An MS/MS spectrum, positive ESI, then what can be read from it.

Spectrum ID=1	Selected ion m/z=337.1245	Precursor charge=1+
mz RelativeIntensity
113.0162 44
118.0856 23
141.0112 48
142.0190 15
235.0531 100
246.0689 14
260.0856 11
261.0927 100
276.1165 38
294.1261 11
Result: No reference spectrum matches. Formula: undetermined. Low-mass fragments fit 118.0856 C5H12NO2+. tR 173 s.

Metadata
Sample origin: Sorghum bicolor
Mass spectrometer: Orbitrap Fusion
Preparation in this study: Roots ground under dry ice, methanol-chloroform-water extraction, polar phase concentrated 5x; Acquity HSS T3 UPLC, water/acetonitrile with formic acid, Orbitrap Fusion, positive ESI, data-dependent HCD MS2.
Strain: accession PI29
Material: root
Method: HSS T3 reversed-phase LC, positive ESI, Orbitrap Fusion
Title: Sorghum Root Metabolomics
Repository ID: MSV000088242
